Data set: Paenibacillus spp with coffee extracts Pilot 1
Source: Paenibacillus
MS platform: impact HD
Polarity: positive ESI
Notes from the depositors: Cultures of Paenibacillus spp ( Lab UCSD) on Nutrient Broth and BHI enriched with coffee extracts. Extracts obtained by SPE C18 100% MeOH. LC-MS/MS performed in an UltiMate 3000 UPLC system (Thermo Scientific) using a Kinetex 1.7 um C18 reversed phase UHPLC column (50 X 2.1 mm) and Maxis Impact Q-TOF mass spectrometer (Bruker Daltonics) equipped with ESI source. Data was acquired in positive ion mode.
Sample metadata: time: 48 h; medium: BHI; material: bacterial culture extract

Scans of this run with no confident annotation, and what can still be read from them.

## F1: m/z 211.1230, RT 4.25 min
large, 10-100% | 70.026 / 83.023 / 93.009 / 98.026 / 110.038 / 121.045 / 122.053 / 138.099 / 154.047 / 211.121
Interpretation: No formula scored well. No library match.

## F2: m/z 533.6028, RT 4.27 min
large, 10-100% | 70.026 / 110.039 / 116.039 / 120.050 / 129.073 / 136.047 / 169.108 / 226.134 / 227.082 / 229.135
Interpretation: Fragments with one fitting formula: 169.108 C7H13N4O+. No formula scored well. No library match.

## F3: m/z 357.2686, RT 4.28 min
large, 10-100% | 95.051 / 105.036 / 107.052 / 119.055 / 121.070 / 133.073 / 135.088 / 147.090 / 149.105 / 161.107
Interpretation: No formula scored well. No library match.

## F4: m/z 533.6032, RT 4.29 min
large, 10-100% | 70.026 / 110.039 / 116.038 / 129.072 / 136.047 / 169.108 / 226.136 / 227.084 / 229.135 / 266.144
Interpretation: Fragments with one fitting formula: 169.108 C7H13N4O+. No formula scored well. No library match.

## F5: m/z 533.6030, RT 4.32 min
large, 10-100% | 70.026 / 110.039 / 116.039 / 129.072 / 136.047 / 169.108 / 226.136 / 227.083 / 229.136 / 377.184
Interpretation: Fragments with one fitting formula: 169.108 C7H13N4O+. No formula scored well. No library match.

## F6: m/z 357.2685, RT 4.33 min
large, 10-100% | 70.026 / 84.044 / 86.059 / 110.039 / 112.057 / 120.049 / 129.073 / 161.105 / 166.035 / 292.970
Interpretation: Fragments with one fitting formula: 84.044 C4H6NO+. No formula scored well. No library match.

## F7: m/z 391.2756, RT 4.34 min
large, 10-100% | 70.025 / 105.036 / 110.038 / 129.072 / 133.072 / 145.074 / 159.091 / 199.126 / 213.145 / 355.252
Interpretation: Precursor loses 2 H2O to 355.252. No formula scored well. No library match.

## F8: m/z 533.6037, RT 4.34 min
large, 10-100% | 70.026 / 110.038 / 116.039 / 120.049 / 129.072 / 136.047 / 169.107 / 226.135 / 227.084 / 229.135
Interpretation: No formula scored well. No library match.

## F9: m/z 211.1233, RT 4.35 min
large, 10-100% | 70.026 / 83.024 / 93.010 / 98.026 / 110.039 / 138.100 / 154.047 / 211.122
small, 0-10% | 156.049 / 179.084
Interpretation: No formula scored well. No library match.

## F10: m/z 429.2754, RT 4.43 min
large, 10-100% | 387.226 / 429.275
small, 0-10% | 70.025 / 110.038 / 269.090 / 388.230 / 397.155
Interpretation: Best ion formula, uncertain: C25H37N2O4+. Estimated probability 0.60.
Peak formulas, by exact mass: 429.275: C25H37N2O4+ precursor; 387.226: C22H31N2O4+

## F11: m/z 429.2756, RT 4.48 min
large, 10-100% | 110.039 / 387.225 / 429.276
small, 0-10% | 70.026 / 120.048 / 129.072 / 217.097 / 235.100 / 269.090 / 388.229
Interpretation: No formula scored well. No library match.

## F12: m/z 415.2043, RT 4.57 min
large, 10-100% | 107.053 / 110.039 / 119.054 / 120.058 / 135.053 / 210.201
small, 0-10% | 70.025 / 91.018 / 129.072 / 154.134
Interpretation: Fragments with one fitting formula: 154.134 C8H16N3+. No formula scored well. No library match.

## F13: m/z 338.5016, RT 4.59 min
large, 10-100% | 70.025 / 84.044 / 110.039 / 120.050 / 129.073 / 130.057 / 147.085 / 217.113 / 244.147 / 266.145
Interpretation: Fragments with one fitting formula: 84.044 C4H6NO+. No formula scored well. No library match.

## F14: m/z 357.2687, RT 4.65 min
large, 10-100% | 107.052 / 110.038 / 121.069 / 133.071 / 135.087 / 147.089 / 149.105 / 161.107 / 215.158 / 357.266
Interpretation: No formula scored well. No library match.

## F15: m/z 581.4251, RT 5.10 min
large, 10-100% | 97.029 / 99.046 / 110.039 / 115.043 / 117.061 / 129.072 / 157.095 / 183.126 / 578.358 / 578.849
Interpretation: Fragments with one fitting formula: 97.029 C5H5O2+. No formula scored well. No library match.
